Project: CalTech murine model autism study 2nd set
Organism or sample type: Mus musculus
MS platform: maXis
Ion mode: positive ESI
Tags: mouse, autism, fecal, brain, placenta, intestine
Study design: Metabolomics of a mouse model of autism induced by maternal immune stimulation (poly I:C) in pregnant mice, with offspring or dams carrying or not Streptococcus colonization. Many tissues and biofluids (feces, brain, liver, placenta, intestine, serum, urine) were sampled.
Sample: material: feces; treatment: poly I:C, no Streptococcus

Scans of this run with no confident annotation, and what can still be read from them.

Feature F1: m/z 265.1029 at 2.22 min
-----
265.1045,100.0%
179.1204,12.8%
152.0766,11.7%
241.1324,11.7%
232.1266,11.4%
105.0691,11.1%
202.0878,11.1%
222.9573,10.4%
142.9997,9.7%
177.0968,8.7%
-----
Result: Best ion formula, uncertain: C12H18NaO5+. Another ion of the same compound would help confirm this.

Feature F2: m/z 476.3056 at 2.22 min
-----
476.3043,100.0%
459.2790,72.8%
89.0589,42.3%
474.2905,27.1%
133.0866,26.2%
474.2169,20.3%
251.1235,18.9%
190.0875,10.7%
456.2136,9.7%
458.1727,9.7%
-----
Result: [M+NH4]+ of C20H42O11, probably decaethylene glycol, OCCOCCOCCOCCOCCOCCOCCOCCOCCOCCO.

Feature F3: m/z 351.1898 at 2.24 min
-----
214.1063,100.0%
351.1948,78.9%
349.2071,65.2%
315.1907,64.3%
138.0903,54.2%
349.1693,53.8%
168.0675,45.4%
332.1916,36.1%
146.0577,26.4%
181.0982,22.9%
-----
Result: Not annotated.

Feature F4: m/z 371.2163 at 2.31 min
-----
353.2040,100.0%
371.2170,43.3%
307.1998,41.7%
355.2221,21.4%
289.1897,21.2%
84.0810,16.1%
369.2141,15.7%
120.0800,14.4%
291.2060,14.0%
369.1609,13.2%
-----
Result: Best ion formula, uncertain: C18H31N2O6+. Confidence 0.57.
Peak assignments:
  371.2170: precursor
  353.2040: C18H29N2O5+ (loss of H2O)
  307.1998: C17H27N2O3+ (loss of CH2O2 + H2O)
  291.2060: C17H27N2O2+ (loss of CH4O4)
  289.1897: C17H25N2O2+ (loss of CH6O4)
  120.0800: C8H10N+
  84.0810: C5H10N+

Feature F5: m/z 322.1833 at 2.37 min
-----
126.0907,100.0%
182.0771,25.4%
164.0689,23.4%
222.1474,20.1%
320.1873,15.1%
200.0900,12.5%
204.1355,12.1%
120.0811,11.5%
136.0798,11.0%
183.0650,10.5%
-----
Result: Small ions: 126.0907 C7H12NO+.

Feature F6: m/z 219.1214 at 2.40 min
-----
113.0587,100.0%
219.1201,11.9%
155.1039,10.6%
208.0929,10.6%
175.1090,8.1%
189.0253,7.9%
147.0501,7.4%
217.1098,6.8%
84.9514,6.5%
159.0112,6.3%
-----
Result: Ion C10H19O5+, likely [M+H]+ of C10H18O5; structure open. This scan alone may not settle the call. Confidence 0.73.
Peak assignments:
  219.1201: precursor
  113.0587: C6H9O2+

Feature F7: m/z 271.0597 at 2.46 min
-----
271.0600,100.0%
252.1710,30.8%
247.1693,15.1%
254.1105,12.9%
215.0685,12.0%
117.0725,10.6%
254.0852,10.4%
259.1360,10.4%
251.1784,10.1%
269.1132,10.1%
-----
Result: Best ion formula, uncertain: C15H11O5+.

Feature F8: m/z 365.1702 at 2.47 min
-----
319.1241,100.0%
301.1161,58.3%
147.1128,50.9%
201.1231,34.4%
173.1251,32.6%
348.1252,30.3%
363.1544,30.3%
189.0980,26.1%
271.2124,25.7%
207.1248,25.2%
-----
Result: Unassigned.

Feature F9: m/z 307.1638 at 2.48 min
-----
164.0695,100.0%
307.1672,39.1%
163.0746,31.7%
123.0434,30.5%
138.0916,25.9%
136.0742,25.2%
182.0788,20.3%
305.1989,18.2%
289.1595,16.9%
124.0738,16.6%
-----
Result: Formula candidates: C16H23N2O4+ (score 0.08, explains 37%). Small ions: 123.0434 C7H7O2+.

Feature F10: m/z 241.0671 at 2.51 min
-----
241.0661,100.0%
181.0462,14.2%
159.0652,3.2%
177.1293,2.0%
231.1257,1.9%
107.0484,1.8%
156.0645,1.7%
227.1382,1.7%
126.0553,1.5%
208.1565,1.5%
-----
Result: [M+Na]+ of C9H14O6; best candidate, uncertain: triacetin, CC(=O)OCC(COC(C)=O)OC(C)=O. Confidence 0.58.
Candidates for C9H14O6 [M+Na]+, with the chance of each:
  0.58 triacetin, CC(=O)OCC(COC(C)=O)OC(C)=O
  0.42 other
Peak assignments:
  241.0661: precursor
  181.0462: C7H10NaO4+ (loss of C2H4O2)
  159.0652: C7H11O4+ (loss of C2H3NaO2)
  107.0484: C7H7O+

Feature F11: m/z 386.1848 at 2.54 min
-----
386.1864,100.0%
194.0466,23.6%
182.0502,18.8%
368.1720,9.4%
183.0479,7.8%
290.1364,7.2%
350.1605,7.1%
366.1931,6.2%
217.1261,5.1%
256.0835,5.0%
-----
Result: No confident match or formula.

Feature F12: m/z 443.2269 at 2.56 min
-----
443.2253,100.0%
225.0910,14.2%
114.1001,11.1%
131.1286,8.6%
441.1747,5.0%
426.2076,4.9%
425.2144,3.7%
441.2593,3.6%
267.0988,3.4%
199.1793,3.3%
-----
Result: Losses from the precursor: H2O to 425.2144. Small ions: 131.1286 C5H15N4+.

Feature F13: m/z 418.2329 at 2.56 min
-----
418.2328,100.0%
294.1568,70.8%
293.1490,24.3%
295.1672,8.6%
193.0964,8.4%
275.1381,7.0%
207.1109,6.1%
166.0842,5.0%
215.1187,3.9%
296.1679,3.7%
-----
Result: Best ion formula, uncertain: C23H28N7O+. This scan alone may not settle the call. Confidence 0.73.
Peak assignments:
  418.2328: precursor
  295.1672: C18H21N3O+•
  294.1568: C16H18N6+•
  293.1490: C16H17N6+

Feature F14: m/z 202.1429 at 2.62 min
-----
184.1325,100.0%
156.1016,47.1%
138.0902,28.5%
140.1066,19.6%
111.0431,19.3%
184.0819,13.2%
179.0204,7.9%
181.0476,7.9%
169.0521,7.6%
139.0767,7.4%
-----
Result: Best ion formula, uncertain: C10H20NO3+. This spectrum alone may not be enough to confirm it. Confidence 0.77.
Candidates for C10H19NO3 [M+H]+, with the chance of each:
  0.06 3-(3-ethoxy-2-hydroxypropyl)piperidin-2-one, CCOCC(O)CC1CCCNC1=O
  0.05 4-(2-ethoxyethyl)piperidine-4-carboxylic acid, CCOCCC1(C(=O)O)CCNCC1
  0.89 other
Peak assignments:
  184.1325: C10H18NO2+ (loss of H2O)
  156.1016: C8H14NO2+ (loss of C2H6O)
  140.1066: C8H14NO+ (loss of C2H6O2)
  138.0902: C8H12NO+ (loss of C2H8O2)
  111.0431: C6H7O2+ (loss of C4H13NO)

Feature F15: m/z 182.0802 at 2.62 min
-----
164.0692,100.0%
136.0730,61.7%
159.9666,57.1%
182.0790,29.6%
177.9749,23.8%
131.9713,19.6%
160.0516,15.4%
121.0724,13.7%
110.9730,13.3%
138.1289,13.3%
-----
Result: Losses from the precursor: H2O to 164.0692.

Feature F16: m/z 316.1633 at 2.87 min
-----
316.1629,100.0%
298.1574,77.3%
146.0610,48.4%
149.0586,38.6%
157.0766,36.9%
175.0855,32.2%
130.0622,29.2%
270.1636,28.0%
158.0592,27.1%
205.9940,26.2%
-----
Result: Best ion formula, uncertain: C17H22N3O3+. This scan alone may not settle the call.

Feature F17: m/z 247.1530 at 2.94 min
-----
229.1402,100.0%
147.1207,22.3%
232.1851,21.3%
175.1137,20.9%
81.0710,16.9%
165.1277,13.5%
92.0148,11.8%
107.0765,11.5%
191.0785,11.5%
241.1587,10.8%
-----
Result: Best ion formula, uncertain: C12H23O5+. This scan alone may not settle the call.

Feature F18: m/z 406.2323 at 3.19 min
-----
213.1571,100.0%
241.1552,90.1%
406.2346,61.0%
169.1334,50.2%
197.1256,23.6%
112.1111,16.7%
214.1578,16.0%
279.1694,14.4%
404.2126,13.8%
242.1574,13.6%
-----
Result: Small ions: 169.1334 C9H17N2O+, 112.1111 C7H14N+.

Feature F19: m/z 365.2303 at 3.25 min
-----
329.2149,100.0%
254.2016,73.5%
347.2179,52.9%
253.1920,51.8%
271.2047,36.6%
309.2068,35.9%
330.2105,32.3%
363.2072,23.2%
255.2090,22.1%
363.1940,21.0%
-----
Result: Composition C21H33O5+; not identified further. This scan alone may not settle the call. Much of the strong signal is not assigned to this ion.

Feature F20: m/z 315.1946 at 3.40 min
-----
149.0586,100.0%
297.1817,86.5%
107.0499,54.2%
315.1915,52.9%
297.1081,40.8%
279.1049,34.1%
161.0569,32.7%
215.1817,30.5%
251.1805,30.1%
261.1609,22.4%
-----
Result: No annotation.

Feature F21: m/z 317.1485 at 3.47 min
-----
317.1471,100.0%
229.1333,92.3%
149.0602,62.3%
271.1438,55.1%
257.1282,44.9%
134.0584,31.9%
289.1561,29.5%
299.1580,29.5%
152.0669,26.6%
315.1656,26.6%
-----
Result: Ion C17H21N2O4+, likely [M+H]+ of C17H20N2O4; structure open.

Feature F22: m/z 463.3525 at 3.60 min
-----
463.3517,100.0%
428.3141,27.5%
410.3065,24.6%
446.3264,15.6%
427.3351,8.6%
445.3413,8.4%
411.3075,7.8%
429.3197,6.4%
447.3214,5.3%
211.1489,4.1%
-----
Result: Best ion formula, uncertain: C27H47N2O4+.

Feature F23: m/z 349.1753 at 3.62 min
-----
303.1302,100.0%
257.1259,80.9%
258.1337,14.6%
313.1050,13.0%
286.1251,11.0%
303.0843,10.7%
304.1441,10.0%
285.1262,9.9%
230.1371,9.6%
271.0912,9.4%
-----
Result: Best ion formula, uncertain: C18H25N2O5+. Much of the strong signal is not assigned to this ion.

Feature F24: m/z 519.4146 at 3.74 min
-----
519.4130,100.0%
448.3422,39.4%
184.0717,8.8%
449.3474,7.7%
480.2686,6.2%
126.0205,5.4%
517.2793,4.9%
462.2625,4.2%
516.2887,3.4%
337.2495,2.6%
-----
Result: Best ion formula, uncertain: C31H55N2O4+. Another ion of the same compound would help confirm this.

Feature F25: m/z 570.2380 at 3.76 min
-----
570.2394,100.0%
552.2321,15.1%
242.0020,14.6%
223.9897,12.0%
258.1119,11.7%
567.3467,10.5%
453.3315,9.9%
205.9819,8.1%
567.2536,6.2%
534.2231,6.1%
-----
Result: No confident match or formula.

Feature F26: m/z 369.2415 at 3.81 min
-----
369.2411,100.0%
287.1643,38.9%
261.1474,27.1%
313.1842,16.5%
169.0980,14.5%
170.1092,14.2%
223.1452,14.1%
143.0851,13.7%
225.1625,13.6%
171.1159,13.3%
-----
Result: Best ion formula, uncertain: C24H33O3+. May be an in-source fragment.

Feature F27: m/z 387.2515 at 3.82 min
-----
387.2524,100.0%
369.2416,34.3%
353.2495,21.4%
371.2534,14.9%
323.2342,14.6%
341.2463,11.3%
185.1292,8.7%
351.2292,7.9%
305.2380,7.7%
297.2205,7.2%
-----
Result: Composition C24H35O4+; not identified further.

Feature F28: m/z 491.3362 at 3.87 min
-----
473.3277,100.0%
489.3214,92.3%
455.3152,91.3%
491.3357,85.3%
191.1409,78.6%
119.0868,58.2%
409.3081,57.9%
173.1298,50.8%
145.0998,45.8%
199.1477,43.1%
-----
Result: Composition C29H47O6+; not identified further.

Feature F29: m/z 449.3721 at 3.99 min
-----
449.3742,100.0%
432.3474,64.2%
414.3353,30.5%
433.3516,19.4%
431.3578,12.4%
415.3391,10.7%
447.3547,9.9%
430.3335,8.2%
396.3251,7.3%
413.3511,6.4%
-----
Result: Losses from the precursor: H2O + NH3 to 414.3353, 2 H2O to 413.3511.

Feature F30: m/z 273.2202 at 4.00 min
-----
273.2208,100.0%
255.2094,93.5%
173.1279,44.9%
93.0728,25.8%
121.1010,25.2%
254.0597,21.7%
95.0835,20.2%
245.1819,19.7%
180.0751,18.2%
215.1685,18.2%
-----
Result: Composition C19H29O+; not identified further. Much of the strong signal is not assigned to this ion.

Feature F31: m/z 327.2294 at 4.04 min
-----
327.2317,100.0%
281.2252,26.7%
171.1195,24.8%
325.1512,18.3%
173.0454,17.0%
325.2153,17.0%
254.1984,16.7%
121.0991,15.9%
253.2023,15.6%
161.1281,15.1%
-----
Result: Best ion formula, uncertain: C22H31O2+. May be an in-source fragment.

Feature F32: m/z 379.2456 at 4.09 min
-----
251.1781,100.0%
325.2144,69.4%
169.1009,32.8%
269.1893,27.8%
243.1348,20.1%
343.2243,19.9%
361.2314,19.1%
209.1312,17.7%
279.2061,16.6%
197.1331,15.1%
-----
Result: Best ion formula, uncertain: C22H35O5+. This scan alone may not settle the call. Confidence 0.79.
Peak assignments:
  343.2243: C22H31O3+ (loss of 2 H2O)
  325.2144: C22H29O2+ (loss of 3 H2O)
  269.1893: C19H25O+
  251.1781: C19H23+
  169.1009: C13H13+

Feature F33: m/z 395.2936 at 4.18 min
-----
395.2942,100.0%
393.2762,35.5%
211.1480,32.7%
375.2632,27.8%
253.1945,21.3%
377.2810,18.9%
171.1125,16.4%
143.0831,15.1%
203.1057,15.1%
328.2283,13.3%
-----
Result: Best ion formula, uncertain: C27H39O2+.

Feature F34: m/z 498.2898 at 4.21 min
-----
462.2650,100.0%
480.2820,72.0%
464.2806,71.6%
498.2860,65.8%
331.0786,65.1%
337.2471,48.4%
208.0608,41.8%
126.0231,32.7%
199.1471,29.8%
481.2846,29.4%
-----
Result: No annotation.
